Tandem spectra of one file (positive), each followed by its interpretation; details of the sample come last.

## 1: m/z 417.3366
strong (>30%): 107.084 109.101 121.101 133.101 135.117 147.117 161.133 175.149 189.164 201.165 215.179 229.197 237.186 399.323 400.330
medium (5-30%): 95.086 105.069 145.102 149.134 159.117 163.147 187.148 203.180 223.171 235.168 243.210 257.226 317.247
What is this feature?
Composition C27H45O3+; not identified further. (p = 1.00). RT 6.9 min.

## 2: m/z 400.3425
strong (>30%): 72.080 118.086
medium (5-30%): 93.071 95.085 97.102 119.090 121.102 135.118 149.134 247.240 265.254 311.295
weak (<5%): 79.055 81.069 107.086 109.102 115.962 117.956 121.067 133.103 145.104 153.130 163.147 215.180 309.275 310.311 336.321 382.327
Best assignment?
Fragments with one fitting formula: 121.102 C9H13+, 118.086 C5H12NO2+, 72.080 C4H10N+. Ranked ion formulas (unconfirmed): C23H46NO4+ (45% of fragment height). RT 7.0 min.

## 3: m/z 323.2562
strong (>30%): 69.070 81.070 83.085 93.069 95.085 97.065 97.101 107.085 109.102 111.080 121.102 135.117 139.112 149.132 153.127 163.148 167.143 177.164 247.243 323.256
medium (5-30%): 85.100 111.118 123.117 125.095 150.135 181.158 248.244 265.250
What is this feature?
Main product ions: 163.148 C12H19+, 149.132 C11H17+, 135.117 C10H15+, 97.101 C7H13+. Best ion formula, uncertain: C18H36NaO3+. (p = 0.75). RT 7.1 min.
Structure candidates for C18H36O3 [M+Na]+, most likely first: 18-hydroxyoctadecanoic acid, O=C(O)CCCCCCCCCCCCCCCCCO: 0.24 | 10(S)-Hydroxyoctadecanoic acid, CCCCCCCCC(O)CCCCCCCCC(=O)O: 0.11 | 9-hydroxy-octadecanoate, CCCCCCCCCC(O)CCCCCCCC(=O)O: 0.04 | 11-Hydroxystearic acid, CCCCCCCC(O)CCCCCCCCCC(=O)O: 0.04 | other: 0.57

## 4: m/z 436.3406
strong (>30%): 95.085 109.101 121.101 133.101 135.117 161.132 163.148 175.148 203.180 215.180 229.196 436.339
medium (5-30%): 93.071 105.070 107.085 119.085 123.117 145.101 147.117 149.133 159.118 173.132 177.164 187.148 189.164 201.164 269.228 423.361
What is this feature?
Best ion formula, uncertain: C24H47NNaO4+. This ion alone may not settle the call. (p = 0.65). RT 7.3 min.

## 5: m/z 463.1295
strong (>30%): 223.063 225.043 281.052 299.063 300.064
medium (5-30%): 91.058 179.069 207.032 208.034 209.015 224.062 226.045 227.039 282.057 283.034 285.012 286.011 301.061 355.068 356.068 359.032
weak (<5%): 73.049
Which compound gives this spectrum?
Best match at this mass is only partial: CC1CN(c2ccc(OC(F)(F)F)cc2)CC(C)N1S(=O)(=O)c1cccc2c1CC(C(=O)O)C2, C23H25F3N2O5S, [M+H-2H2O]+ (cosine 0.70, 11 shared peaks). RT 7.7 min.

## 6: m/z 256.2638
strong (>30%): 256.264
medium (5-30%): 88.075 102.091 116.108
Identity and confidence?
Likely Palmitamide, CCCCCCCCCCCCCCCC(N)=O or a close isomer (C16H33NO, [M+H]+). Class: Fatty Acyls. (p = 0.77). RT 7.8 min.
Structure candidates for C16H33NO [M+H]+, most likely first: Palmitamide, CCCCCCCCCCCCCCCC(N)=O: 0.77 | other: 0.23

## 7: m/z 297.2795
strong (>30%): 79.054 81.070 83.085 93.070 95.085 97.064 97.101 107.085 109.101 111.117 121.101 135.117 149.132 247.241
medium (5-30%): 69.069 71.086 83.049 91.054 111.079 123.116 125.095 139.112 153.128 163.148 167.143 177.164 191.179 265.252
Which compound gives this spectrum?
Losses from the precursor: CH4O to 265.252. Main product ions: 135.117 C10H15+, 121.101 C9H13+. Likely formula C19H36O2 ([M+H]+, ion C19H37O2+). (p = 0.83). RT 8.1 min.

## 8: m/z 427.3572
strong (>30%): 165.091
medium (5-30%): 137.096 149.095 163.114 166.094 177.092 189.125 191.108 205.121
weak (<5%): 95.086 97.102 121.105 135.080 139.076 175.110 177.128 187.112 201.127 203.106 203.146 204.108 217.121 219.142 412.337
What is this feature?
Likely formula C29H46O2 ([M+H]+, ion C29H47O2+). A better scan would help confirm this. (p = 0.70). RT 8.2 min.
Structure candidates for C29H46O2 [M+H]+, most likely first: CC(C)=CCCC(C)=CCCC(C)CCCC1(C)CCc2c(C)c(O)c(C)c(C)c2O1: 0.30 | CC(C)=CCCC(C)=CCCC(C)=CCCC(C)CCc1c(C)c(O)c(C)c(C)c1O: 0.05 | other: 0.65

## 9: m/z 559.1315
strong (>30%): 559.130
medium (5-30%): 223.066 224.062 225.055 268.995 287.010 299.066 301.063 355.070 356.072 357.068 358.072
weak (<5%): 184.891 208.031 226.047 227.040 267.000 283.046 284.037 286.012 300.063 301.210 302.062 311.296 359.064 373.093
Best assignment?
Reads as siloxane background ion. A better scan would help confirm this. (p = 0.93). RT 8.4 min.

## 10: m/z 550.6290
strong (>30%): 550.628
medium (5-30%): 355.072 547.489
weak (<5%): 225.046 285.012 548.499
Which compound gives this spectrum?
Reads as siloxane background ion. A better scan would help confirm this. (p = 0.93). RT 8.7 min.

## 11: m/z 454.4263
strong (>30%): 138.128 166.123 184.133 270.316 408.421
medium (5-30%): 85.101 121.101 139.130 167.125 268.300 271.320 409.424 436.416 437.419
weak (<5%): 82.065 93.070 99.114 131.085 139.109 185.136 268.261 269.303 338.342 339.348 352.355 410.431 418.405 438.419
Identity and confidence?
Losses from the precursor: H2O to 436.416, CH2O2 to 408.421. Tentatively 10-(octadecylamino)-10-oxodecanoic acid, CCCCCCCCCCCCCCCCCCNC(=O)CCCCCCCCC(=O)O or a related isomer (C28H55NO3, [M+H]+). Class: Fatty Acyls. (p = 0.69). RT 9.2 min.
Structure candidates for C28H55NO3 [M+H]+, most likely first: 10-(octadecylamino)-10-oxodecanoic acid, CCCCCCCCCCCCCCCCCCNC(=O)CCCCCCCCC(=O)O: 0.69 | other: 0.31

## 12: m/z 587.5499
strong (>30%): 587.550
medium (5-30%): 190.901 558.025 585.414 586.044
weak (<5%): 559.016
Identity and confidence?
Composition C36H72N2NaO2+; not identified further. This ion alone may not settle the call. RT 9.6 min.

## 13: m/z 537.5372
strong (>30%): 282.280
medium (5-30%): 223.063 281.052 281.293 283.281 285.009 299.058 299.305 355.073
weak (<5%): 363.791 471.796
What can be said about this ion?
Composition C34H69N2O2+; not identified further. A better scan would help confirm this. RT 9.6 min.

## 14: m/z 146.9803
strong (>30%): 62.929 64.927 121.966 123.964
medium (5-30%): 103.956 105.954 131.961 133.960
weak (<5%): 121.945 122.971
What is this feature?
Reads as inorganic or metal-containing ion. (p = 0.80). RT 9.7 min.

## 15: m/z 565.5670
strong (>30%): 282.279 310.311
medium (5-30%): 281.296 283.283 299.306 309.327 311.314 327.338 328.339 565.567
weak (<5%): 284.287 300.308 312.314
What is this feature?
Likely N-[2-(hexadecanoylamino)ethyl]octadecanamide, CCCCCCCCCCCCCCCCCC(=O)NCCNC(=O)CCCCCCCCCCCCCCC or a close isomer (C36H72N2O2, [M+H]+). Class: Fatty Acyls. (p = 0.73). RT 9.7 min.
Structure candidates for C36H72N2O2 [M+H]+, most likely first: N-[2-(hexadecanoylamino)ethyl]octadecanamide, CCCCCCCCCCCCCCCCCC(=O)NCCNC(=O)CCCCCCCCCCCCCCC: 0.73 | other: 0.27

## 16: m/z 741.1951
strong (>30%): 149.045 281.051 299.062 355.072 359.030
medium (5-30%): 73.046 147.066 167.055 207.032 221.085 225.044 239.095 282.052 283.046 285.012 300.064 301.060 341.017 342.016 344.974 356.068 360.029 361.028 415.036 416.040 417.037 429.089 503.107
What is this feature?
Fragments with one fitting formula: 149.045 C6H5N4O+, 147.066 C7H7N4+. RT 9.9 min.

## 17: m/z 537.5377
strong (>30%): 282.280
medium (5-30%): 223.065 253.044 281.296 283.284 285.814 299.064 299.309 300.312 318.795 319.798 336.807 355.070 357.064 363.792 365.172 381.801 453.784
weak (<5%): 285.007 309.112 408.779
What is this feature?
Composition C34H69N2O2+; not identified further. A better scan would help confirm this. RT 10.1 min.

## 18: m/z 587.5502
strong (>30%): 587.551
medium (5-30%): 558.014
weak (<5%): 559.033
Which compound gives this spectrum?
Composition C36H72N2NaO2+; not identified further. This ion alone may not settle the call. RT 10.3 min.

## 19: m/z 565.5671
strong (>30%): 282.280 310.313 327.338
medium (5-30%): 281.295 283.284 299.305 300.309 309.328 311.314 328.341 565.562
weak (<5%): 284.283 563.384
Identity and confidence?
Best ion formula, uncertain: C36H73N2O2+. The call may need more than this one scan. RT 10.3 min.

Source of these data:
Species: Acinonyx jubatus
Instrument: maXis
Study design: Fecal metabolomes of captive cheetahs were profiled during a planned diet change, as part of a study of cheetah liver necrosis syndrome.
Sample: treatment: diet transition phase 3; method: C18 UHPLC, maXis Q-TOF, positive mode; material: feces; extract: 50% methanol
Dataset: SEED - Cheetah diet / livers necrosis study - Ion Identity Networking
Keywords: cheetah, liver, diet, food, fecal
Repository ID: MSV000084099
